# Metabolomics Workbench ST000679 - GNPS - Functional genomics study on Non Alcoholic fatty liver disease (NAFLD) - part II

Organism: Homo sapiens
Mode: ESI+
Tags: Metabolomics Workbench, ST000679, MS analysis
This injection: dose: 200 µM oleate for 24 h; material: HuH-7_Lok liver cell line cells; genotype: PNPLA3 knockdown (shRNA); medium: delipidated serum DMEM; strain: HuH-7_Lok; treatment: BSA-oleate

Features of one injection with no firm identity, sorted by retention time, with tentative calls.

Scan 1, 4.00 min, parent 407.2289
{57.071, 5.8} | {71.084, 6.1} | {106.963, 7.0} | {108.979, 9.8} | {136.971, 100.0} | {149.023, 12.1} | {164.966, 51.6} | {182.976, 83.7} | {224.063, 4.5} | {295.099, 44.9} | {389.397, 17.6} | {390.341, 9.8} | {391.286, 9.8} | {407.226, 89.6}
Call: Composition C20H39O4S2+; not identified further. Another ion of the same compound would help confirm this.

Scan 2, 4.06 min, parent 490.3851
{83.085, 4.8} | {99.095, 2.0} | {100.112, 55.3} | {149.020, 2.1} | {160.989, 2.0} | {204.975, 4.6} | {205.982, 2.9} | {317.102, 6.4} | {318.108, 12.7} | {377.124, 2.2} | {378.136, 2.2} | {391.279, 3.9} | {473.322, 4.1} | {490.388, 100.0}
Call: Ion formula probably C30H52NO4+. A better scan would help confirm this.
Fragment ions: 83.085: C6H11+; 100.112: C6H14N+; 490.388: C30H52NO4+ (precursor)

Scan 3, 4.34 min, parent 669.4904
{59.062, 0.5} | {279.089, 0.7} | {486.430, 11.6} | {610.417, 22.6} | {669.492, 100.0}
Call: Ion C35H71N2NaO6P+, likely [M+Na]+ of C35H71N2O6P; structure open. Likely class: Sphingolipids.
Fragment ions: 610.417: C32H62NNaO6P+; 669.492: C35H71N2NaO6P+ (precursor)

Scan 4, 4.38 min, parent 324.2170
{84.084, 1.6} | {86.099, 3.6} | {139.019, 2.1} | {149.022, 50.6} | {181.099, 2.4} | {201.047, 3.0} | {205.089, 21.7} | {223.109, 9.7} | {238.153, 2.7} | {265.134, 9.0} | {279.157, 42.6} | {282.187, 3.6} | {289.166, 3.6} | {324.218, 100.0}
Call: Composition C18H30NO4+; not identified further. A better scan would help confirm this.

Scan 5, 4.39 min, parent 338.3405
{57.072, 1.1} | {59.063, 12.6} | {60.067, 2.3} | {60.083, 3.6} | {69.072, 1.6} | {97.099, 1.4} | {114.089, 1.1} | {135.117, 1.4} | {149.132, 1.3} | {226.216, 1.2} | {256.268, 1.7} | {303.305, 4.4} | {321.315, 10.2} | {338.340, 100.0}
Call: Composition C22H44NO+; not identified further.

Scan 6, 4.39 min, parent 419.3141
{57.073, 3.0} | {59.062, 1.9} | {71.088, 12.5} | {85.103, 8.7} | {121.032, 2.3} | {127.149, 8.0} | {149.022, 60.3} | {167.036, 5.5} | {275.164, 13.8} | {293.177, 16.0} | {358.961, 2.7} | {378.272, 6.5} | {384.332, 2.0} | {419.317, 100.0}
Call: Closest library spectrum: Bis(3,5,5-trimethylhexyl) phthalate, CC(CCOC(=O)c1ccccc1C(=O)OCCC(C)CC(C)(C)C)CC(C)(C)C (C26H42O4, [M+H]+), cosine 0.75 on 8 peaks; too weak to name it. Formula candidates: C26H43O4+ 0.19. Small ions: 127.149 C9H19+.

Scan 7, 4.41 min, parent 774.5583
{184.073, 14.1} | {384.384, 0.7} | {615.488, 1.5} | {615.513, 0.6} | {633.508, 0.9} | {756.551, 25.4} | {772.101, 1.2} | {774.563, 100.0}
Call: Probably PC 34:2;O, C42H80NO9P, as [M+H]+.
Fragment ions: 184.073: C5H15NO4P+; 615.488: C39H68O3P+; 756.551: C42H79NO8P+; 774.563: C42H81NO9P+ (precursor)

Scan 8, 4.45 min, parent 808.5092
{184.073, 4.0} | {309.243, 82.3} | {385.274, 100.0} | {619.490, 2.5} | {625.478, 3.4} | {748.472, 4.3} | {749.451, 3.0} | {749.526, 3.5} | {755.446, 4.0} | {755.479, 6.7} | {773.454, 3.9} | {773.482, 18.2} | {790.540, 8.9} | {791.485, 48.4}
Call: Ion formula probably C44H75NO10P+.
Fragment ions: 184.073: C5H15NO4P+; 309.243: C19H33O3+; 791.485: C44H72O10P+

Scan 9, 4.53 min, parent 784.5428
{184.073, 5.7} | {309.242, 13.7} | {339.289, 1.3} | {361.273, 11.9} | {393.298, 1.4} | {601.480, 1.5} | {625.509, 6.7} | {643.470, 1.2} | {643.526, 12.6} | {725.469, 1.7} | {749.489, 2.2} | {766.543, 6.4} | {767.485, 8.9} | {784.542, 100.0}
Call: Precursor loses C3H9N to 725.469, C2H8NO4P to 643.526.

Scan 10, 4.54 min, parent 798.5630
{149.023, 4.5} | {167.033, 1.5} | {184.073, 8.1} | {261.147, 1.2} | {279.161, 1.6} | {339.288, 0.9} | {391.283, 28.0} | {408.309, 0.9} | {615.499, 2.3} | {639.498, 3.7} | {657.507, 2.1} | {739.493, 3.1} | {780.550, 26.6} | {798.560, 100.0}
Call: Ion C44H81NO9P+, likely [M+H]+ of C44H80NO9P; structure open. Likely class: Glycerophospholipids.
Fragment ions: 149.023: C8H5O3+; 167.033: C8H7O4+; 184.073: C5H15NO4P+; 261.147: C16H21O3+; 391.283: C24H39O4+; 615.499: C39H67O5+; 739.493: C41H72O9P+; 780.550: C44H79NO8P+; 798.560: C44H81NO9P+ (precursor)

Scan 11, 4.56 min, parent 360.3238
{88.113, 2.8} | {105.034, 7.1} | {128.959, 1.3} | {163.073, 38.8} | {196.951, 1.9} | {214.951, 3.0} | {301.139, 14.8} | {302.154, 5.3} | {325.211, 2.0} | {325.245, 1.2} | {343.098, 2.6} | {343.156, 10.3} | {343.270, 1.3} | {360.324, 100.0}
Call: Composition C22H43NNaO+; not identified further. Another ion of the same compound would help confirm this.

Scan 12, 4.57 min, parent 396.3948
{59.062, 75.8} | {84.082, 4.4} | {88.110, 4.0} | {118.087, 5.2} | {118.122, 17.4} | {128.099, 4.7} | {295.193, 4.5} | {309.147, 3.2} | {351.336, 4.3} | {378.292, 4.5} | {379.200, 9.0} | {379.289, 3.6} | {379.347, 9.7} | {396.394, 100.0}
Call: Small ions: 118.122 C6H16NO+, 118.087 C5H12NO2+, 84.082 C5H10N+.

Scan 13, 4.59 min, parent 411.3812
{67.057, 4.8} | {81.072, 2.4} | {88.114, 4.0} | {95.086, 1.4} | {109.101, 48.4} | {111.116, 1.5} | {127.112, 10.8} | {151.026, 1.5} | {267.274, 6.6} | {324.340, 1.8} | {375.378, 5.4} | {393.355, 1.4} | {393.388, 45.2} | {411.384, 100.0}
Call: Ion formula probably C26H51O3+. A better scan would help confirm this.
Fragment ions: 109.101: C8H13+; 127.112: C8H15O+; 411.384: C26H51O3+ (precursor)

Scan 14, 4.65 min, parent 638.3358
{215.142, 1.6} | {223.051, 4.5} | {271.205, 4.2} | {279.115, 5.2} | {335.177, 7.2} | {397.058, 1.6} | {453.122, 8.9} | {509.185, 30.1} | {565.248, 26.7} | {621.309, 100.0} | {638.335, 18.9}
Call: Ion formula probably C33H54NO7P2+.
Fragment ions: 223.051: C11H12O3P+; 271.205: C19H27O+; 279.115: C15H20O3P+; 453.122: C21H27O7P2+; 509.185: C25H35O7P2+; 565.248: C29H43O7P2+; 621.309: C33H51O7P2+; 638.335: C33H54NO7P2+ (precursor)
Structure candidates for C33H50O7P2 [M+NH4]+, most likely first: CC(C)(C)c1ccc(OP2OCC3(CO2)COP(=O)(Oc2ccc(C(C)(C)C)cc2C(C)(C)C)OC3)c(C(C)(C)C)c1 (0.39); none of these (0.61)

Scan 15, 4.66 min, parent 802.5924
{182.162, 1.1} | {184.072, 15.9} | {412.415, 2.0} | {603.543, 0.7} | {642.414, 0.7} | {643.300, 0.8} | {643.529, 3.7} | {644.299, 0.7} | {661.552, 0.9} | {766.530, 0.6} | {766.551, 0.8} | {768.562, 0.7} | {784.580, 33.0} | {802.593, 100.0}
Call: Ion formula probably C44H85NO9P+. A better scan would help confirm this.
